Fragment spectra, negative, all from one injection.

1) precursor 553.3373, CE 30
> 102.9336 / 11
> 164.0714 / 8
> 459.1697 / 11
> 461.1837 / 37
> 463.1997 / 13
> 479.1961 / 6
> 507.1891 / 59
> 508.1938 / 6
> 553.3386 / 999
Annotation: Best ion formula, uncertain: C33H46NO6-. The selected precursor is its M+1 isotope peak. Observed at 287 s.

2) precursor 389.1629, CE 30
> 61.9883 / 14
> 79.9573 / 173
> 80.9652 / 16
> 95.9521 / 33
> 96.9599 / 651 [HO4S-]
> 176.9855 / 32 [C5H5O5S-]
> 190.0303 / 22
> 191.0372 / 31 [C7H11O4S- (loss of C11H18O3)]
> 197.1178 / 13
> 211.1335 / 51 [C12H19O3- (loss of C6H10O4S)]
> 291.0917 / 29
> 291.1959 / 81 [C18H27O3- (loss of H2O4S)]
> 309.2068 / 108 [C18H29O4- (loss of SO3)]
> 389.1628 / 999 [C18H29O7S- precursor]
Annotation: Likely formula C18H30O7S ([M-H]-, ion C18H29O7S-). (p = 0.88). Observed at 287 s.

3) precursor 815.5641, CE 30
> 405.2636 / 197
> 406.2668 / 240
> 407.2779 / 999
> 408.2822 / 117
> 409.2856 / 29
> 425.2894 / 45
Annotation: Best ion formula, uncertain: C48H79O10-. Observed at 288 s.

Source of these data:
Organism: Mus musculus
MS platform: Thermo Orbitrap Exploris 120
Sample metadata: strain: C57BL/6J; dose: 24 mg/kg; material: ileal contents; extract: 80% methanol-water; treatment: sodium fluoride (gavage); time: 8 weeks
Title: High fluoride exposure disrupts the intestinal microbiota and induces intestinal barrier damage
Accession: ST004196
